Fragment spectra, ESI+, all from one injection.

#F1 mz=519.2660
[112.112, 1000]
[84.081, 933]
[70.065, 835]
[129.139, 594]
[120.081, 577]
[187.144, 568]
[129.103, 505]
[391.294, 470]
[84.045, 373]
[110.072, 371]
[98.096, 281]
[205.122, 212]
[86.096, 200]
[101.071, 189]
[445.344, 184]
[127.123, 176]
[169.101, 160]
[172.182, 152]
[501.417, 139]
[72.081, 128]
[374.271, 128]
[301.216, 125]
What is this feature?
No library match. Ranked ion formulas (unconfirmed): C22H39N4O10+ 0.17. Low-mass fragments fit 172.182 C9H22N3+, 169.101 C13H13+, 129.139 C7H17N2+, 129.103 C6H13N2O+, 127.123 C7H15N2+, 120.081 C8H10N+, 112.112 C7H14N+, 101.071 C4H9N2O+, 98.096 C6H12N+, 86.096 C5H12N+, 84.081 C5H10N+, 84.045 C4H6NO+, 72.081 C4H10N+, 70.065 C4H8N+. Commonly read as 120.081 (phenylalanine immonium), 86.096 (leucine or isoleucine immonium), 84.081 (lysine or pipecolate immonium), though other structures fit. The spectrum may be mixed. Eluted at 6.2 min. Energy setting: 32.

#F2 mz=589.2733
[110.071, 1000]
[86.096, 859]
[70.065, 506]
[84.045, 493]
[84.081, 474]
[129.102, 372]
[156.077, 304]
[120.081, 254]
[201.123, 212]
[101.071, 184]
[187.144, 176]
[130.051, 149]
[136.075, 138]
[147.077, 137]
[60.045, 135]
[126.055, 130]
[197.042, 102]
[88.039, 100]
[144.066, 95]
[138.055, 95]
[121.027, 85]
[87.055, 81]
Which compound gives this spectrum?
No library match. No confident formula. Low-mass fragments fit 156.077 C6H10N3O2+, 147.077 C5H11N2O3+, 138.055 C7H8NO2+, 130.051 C5H8NO3+, 129.102 C6H13N2O+, 126.055 C6H8NO2+, 120.081 C8H10N+, 110.071 C5H8N3+, 101.071 C4H9N2O+, 87.055 C3H7N2O+, 86.096 C5H12N+, 84.081 C5H10N+, 84.045 C4H6NO+, 70.065 C4H8N+, 60.045 C2H6NO+. Commonly read as 120.081 (phenylalanine immonium), 110.071 (histidine immonium), 86.096 (leucine or isoleucine immonium), though other structures fit. The spectrum may be mixed. Eluted at 6.2 min. Energy setting: 32.

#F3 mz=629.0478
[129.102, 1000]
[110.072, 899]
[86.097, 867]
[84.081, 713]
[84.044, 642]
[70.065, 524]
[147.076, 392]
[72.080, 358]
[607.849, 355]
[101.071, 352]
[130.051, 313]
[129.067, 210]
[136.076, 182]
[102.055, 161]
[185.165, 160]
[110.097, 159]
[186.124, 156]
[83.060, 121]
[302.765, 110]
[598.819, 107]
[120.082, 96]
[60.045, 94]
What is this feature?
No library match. No confident formula. Low-mass fragments fit 147.076 C5H11N2O3+, 136.076 C8H10NO+, 129.102 C6H13N2O+, 110.097 C7H12N+, 110.072 C5H8N3+, 102.055 C4H8NO2+, 101.071 C4H9N2O+, 86.097 C5H12N+, 84.081 C5H10N+, 84.044 C4H6NO+, 83.060 C4H7N2+, 72.080 C4H10N+, 70.065 C4H8N+, 60.045 C2H6NO+. Commonly read as 136.076 (tyrosine immonium), 110.072 (histidine immonium), 86.097 (leucine or isoleucine immonium), though other structures fit. The spectrum may be mixed. Eluted at 6.3 min. Energy setting: 32.

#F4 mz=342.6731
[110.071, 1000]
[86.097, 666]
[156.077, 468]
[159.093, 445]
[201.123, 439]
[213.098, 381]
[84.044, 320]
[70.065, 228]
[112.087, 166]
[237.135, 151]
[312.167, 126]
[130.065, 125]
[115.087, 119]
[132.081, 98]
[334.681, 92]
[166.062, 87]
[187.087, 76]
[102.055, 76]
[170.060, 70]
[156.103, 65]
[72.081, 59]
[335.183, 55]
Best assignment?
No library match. No confident formula. Low-mass fragments fit 132.081 C9H10N+, 130.065 C9H8N+, 112.087 C5H10N3+, 110.071 C5H8N3+, 102.055 C4H8NO2+, 86.097 C5H12N+, 84.044 C4H6NO+, 72.081 C4H10N+, 70.065 C4H8N+. Commonly read as 110.071 (histidine immonium), 86.097 (leucine or isoleucine immonium), 84.044 (glutamate or glutamine fragment), though other structures fit. The spectrum may be mixed. Eluted at 6.3 min. Energy setting: 32.

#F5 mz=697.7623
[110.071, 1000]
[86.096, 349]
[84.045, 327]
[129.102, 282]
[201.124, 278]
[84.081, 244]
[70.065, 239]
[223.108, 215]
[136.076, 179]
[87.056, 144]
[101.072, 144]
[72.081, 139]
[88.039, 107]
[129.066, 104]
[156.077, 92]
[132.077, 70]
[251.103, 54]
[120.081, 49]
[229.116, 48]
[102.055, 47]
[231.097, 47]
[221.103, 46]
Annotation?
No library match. No confident formula. Low-mass fragments fit 156.077 C6H10N3O2+, 136.076 C8H10NO+, 129.102 C6H13N2O+, 129.066 C5H9N2O2+, 110.071 C5H8N3+, 101.072 C4H9N2O+, 88.039 C3H6NO2+, 87.056 C3H7N2O+, 86.096 C5H12N+, 84.081 C5H10N+, 84.045 C4H6NO+, 72.081 C4H10N+, 70.065 C4H8N+. Commonly read as 136.076 (tyrosine immonium), 110.071 (histidine immonium), 86.096 (leucine or isoleucine immonium), though other structures fit. The spectrum may be mixed. Eluted at 6.4 min. Energy setting: 32.

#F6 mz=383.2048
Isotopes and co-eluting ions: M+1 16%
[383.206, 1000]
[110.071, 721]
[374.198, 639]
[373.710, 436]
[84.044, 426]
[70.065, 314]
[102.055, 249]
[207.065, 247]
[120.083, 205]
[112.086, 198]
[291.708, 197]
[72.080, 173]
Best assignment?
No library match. No confident formula. Low-mass fragments fit 110.071 C5H8N3+, 102.055 C4H8NO2+, 84.044 C4H6NO+, 70.065 C4H8N+. Commonly read as 110.071 (histidine immonium), 84.044 (glutamate or glutamine fragment), 70.065 (proline immonium), though other structures fit. Eluted at 6.4 min. Energy setting: 32.

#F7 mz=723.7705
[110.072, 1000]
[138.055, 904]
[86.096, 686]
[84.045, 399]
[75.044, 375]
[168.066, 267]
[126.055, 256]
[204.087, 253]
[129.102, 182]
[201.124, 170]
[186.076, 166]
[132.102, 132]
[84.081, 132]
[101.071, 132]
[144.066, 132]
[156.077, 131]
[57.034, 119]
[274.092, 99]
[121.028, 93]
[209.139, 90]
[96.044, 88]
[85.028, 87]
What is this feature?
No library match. No confident formula. Low-mass fragments fit 168.066 C8H10NO3+, 156.077 C6H10N3O2+, 144.066 C6H10NO3+, 138.055 C7H8NO2+, 132.102 C6H14NO2+, 129.102 C6H13N2O+, 126.055 C6H8NO2+, 110.072 C5H8N3+, 101.071 C4H9N2O+, 96.044 C5H6NO+, 86.096 C5H12N+, 85.028 C4H5O2+, 84.081 C5H10N+, 84.045 C4H6NO+, 75.044 C3H7O2+, 57.034 C3H5O+. Commonly read as 110.072 (histidine immonium), 86.096 (leucine or isoleucine immonium), 84.045 (glutamate or glutamine fragment), though other structures fit. The spectrum may be mixed. Eluted at 6.4 min. Energy setting: 32.

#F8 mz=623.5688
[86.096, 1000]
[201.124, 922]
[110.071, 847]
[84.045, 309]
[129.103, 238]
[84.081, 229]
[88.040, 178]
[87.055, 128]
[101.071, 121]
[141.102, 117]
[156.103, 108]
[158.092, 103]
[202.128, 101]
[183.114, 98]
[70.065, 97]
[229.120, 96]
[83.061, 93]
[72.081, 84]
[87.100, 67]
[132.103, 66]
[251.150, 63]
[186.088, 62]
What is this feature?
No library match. No confident formula. Low-mass fragments fit 158.092 C6H12N3O2+, 141.102 C7H13N2O+, 129.103 C6H13N2O+, 110.071 C5H8N3+, 101.071 C4H9N2O+, 88.040 C3H6NO2+, 87.055 C3H7N2O+, 86.096 C5H12N+, 84.081 C5H10N+, 84.045 C4H6NO+, 83.061 C4H7N2+, 72.081 C4H10N+, 70.065 C4H8N+. Commonly read as 110.071 (histidine immonium), 86.096 (leucine or isoleucine immonium), 84.081 (lysine or pipecolate immonium), though other structures fit. The spectrum may be mixed. Eluted at 6.4 min. Energy setting: 32.

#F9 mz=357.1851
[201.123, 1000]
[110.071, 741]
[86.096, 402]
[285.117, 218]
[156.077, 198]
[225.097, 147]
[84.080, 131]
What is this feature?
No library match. No confident formula. Low-mass fragments fit 156.077 C6H10N3O2+, 110.071 C5H8N3+, 86.096 C5H12N+, 84.080 C5H10N+. Commonly read as 110.071 (histidine immonium), 86.096 (leucine or isoleucine immonium), though other structures fit. The spectrum may be mixed. Eluted at 6.4 min. Energy setting: 32.

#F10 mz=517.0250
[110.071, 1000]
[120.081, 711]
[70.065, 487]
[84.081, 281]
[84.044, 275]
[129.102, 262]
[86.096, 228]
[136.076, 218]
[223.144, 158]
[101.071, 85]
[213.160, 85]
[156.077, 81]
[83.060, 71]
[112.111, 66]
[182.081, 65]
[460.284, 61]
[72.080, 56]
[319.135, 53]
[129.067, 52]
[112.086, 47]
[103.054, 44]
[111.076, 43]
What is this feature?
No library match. No confident formula. Low-mass fragments fit 156.077 C6H10N3O2+, 136.076 C8H10NO+, 129.102 C6H13N2O+, 120.081 C8H10N+, 110.071 C5H8N3+, 101.071 C4H9N2O+, 86.096 C5H12N+, 84.081 C5H10N+, 84.044 C4H6NO+, 83.060 C4H7N2+, 72.080 C4H10N+, 70.065 C4H8N+. Commonly read as 136.076 (tyrosine immonium), 120.081 (phenylalanine immonium), 110.071 (histidine immonium), though other structures fit. The spectrum may be mixed. Eluted at 6.5 min. Energy setting: 32.

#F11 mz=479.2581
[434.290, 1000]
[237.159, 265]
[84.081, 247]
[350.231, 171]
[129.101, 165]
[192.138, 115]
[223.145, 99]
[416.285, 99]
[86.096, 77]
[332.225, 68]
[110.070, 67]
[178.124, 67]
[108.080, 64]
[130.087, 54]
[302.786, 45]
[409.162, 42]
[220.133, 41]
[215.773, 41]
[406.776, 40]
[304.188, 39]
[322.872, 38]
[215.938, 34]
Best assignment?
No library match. No confident formula. Low-mass fragments fit 130.087 C6H12NO2+, 86.096 C5H12N+, 84.081 C5H10N+. Commonly read as 84.081 (lysine or pipecolate immonium), though other structures fit. The spectrum may be mixed. Eluted at 6.6 min. Energy setting: 32.

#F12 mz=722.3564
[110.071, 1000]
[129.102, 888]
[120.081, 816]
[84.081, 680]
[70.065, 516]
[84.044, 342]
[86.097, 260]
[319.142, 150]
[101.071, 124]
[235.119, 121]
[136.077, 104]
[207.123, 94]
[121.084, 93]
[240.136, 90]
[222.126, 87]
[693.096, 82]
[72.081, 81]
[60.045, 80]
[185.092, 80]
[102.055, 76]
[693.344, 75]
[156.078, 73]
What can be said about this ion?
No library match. No confident formula. Low-mass fragments fit 129.102 C6H13N2O+, 120.081 C8H10N+, 110.071 C5H8N3+, 102.055 C4H8NO2+, 101.071 C4H9N2O+, 86.097 C5H12N+, 84.081 C5H10N+, 84.044 C4H6NO+, 72.081 C4H10N+, 70.065 C4H8N+, 60.045 C2H6NO+. Commonly read as 120.081 (phenylalanine immonium), 110.071 (histidine immonium), 86.097 (leucine or isoleucine immonium), though other structures fit. The spectrum may be mixed. Eluted at 6.6 min. Energy setting: 32.

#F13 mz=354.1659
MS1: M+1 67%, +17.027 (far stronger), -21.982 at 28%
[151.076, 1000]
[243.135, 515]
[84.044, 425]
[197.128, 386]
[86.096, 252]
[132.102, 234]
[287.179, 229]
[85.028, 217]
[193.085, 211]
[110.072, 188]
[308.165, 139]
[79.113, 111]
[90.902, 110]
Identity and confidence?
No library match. No confident formula. Low-mass fragments fit 151.076 C9H11O2+, 132.102 C6H14NO2+, 110.072 C5H8N3+, 86.096 C5H12N+, 85.028 C4H5O2+, 84.044 C4H6NO+. Commonly read as 110.072 (histidine immonium), 86.096 (leucine or isoleucine immonium), 84.044 (glutamate or glutamine fragment), though other structures fit. Eluted at 6.6 min. Energy setting: 32.

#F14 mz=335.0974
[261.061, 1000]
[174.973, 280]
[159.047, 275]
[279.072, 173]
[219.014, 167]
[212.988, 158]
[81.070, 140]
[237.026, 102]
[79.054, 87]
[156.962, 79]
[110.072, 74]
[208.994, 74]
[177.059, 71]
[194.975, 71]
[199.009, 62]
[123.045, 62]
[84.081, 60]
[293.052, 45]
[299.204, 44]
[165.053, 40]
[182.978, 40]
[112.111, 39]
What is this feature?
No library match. Ranked ion formulas (unconfirmed): C10H21N2NaO7P+ 0.23. Low-mass fragments fit 123.045 C7H7O2+, 110.072 C5H8N3+, 84.081 C5H10N+, 81.070 C6H9+, 79.054 C6H7+. The spectrum may be mixed. Eluted at 6.7 min. Energy setting: 32.

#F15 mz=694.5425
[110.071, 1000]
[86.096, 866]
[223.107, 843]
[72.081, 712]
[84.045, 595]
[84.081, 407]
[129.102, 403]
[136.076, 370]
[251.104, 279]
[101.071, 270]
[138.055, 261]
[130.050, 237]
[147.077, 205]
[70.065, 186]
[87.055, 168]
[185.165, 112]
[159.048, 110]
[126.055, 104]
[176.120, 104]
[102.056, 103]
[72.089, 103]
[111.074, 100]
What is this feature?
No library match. No confident formula. Low-mass fragments fit 138.055 C7H8NO2+, 136.076 C8H10NO+, 130.050 C5H8NO3+, 126.055 C6H8NO2+, 110.071 C5H8N3+, 101.071 C4H9N2O+, 87.055 C3H7N2O+, 86.096 C5H12N+, 84.081 C5H10N+, 84.045 C4H6NO+, 72.081 C4H10N+, 70.065 C4H8N+. Commonly read as 136.076 (tyrosine immonium), 110.071 (histidine immonium), 86.096 (leucine or isoleucine immonium), though other structures fit. The spectrum may be mixed. Eluted at 6.7 min. Energy setting: 32.

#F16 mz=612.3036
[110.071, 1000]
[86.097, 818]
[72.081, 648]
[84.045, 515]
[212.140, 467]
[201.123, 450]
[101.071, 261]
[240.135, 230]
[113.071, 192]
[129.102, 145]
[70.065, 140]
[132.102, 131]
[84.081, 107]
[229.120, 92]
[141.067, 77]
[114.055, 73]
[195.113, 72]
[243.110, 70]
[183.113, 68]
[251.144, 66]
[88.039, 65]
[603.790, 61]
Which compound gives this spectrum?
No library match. No confident formula. Low-mass fragments fit 141.067 C6H9N2O2+, 132.102 C6H14NO2+, 129.102 C6H13N2O+, 114.055 C5H8NO2+, 113.071 C5H9N2O+, 110.071 C5H8N3+, 101.071 C4H9N2O+, 88.039 C3H6NO2+, 86.097 C5H12N+, 84.081 C5H10N+, 84.045 C4H6NO+, 72.081 C4H10N+, 70.065 C4H8N+. Commonly read as 110.071 (histidine immonium), 86.097 (leucine or isoleucine immonium), 84.045 (glutamate or glutamine fragment), though other structures fit. The spectrum may be mixed. Eluted at 6.7 min. Energy setting: 32.

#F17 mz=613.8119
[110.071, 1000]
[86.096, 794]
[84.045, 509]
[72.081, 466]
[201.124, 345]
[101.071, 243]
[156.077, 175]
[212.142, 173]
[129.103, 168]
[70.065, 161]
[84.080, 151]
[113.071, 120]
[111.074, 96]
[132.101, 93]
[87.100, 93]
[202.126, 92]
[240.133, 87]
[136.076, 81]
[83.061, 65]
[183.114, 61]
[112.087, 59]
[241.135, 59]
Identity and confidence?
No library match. No confident formula. Low-mass fragments fit 156.077 C6H10N3O2+, 136.076 C8H10NO+, 113.071 C5H9N2O+, 112.087 C5H10N3+, 110.071 C5H8N3+, 101.071 C4H9N2O+, 86.096 C5H12N+, 84.080 C5H10N+, 84.045 C4H6NO+, 83.061 C4H7N2+, 72.081 C4H10N+, 70.065 C4H8N+. Commonly read as 110.071 (histidine immonium), 86.096 (leucine or isoleucine immonium), 84.080 (lysine or pipecolate immonium), though other structures fit. The spectrum may be mixed. Eluted at 6.7 min. Energy setting: 32.

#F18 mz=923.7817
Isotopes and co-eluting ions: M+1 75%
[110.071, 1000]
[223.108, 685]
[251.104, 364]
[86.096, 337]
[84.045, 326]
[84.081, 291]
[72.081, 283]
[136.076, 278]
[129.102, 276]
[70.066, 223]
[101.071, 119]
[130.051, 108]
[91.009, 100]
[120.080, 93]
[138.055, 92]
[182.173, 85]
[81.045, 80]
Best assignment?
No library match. No confident formula. Low-mass fragments fit 138.055 C7H8NO2+, 136.076 C8H10NO+, 129.102 C6H13N2O+, 110.071 C5H8N3+, 101.071 C4H9N2O+, 86.096 C5H12N+, 84.081 C5H10N+, 84.045 C4H6NO+, 72.081 C4H10N+, 70.066 C4H8N+. Commonly read as 136.076 (tyrosine immonium), 110.071 (histidine immonium), 86.096 (leucine or isoleucine immonium), though other structures fit. Eluted at 6.7 min. Energy setting: 32.

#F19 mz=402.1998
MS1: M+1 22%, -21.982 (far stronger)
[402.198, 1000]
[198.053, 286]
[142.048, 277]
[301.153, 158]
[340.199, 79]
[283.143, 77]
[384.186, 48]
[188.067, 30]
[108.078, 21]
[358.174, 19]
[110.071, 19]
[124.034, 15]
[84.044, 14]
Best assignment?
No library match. Ranked ion formulas (unconfirmed): C19H29N3NaO5+ 0.74. If right, neutral C19H29N3O5, [M+Na]+. Under C19H29N3NaO5+: main product ions: 358.174 C17H25N3NaO4+, 340.199 C18H27N3NaO2+, 301.153 C15H22N2NaO3+, 283.143 C17H19N2O2+, 198.053 C10H9NNaO2+, 142.048 C4H9NNaO3+, 108.078 C5H11NNa+, 84.044 C4H6NO+. Eluted at 6.8 min. Energy setting: 32.

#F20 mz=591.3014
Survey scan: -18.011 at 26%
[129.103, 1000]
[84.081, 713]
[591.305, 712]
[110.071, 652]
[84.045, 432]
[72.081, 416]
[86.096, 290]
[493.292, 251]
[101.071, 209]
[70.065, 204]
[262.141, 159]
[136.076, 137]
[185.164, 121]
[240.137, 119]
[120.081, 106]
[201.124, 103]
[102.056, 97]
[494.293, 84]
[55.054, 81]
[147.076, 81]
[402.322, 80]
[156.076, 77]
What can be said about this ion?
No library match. No confident formula. Low-mass fragments fit 136.076 C8H10NO+, 129.103 C6H13N2O+, 120.081 C8H10N+, 110.071 C5H8N3+, 101.071 C4H9N2O+, 86.096 C5H12N+, 84.081 C5H10N+, 84.045 C4H6NO+, 72.081 C4H10N+, 70.065 C4H8N+, 55.054 C4H7+. Commonly read as 110.071 (histidine immonium), 86.096 (leucine or isoleucine immonium), 84.081 (lysine or pipecolate immonium), though other structures fit. Eluted at 6.8 min. Energy setting: 32.

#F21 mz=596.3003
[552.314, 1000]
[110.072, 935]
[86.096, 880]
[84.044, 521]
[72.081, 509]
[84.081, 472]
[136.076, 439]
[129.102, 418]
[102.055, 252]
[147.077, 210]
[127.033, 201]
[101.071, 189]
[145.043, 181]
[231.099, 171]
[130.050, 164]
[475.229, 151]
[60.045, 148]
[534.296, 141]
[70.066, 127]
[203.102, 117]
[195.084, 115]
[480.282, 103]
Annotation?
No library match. No confident formula. Low-mass fragments fit 147.077 C5H11N2O3+, 136.076 C8H10NO+, 130.050 C5H8NO3+, 129.102 C6H13N2O+, 110.072 C5H8N3+, 102.055 C4H8NO2+, 101.071 C4H9N2O+, 86.096 C5H12N+, 84.081 C5H10N+, 84.044 C4H6NO+, 72.081 C4H10N+, 70.066 C4H8N+, 60.045 C2H6NO+. Commonly read as 136.076 (tyrosine immonium), 110.072 (histidine immonium), 86.096 (leucine or isoleucine immonium), though other structures fit. The spectrum may be mixed. Eluted at 6.9 min. Energy setting: 32.

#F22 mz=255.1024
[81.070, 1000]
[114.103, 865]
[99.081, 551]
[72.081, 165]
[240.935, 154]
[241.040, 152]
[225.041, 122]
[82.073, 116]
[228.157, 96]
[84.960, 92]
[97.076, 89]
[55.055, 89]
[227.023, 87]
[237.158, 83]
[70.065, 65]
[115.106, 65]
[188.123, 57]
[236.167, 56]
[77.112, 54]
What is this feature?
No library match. Ranked ion formulas (unconfirmed): C9H15N6OS+ 0.13. Low-mass fragments fit 114.103 C5H12N3+, 99.081 C6H11O+, 97.076 C5H9N2+, 81.070 C6H9+, 72.081 C4H10N+, 70.065 C4H8N+, 55.055 C4H7+. The spectrum may be mixed. Eluted at 6.9 min. Energy setting: 32.

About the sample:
Sample origin: Homo sapiens
Instrument: Thermo Q Exactive HF-X Orbitrap
Preparation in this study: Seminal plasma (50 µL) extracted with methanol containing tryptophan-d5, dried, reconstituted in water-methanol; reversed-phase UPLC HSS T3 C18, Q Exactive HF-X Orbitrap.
Sample metadata: birth outcome: Not-live birth; material: seminal plasma; clinical group: normal semen quality; chromatography: Reversed phase; Acquity UPLC HSS T3 C18 (100 x 2.1mm, 1.8um)
Title: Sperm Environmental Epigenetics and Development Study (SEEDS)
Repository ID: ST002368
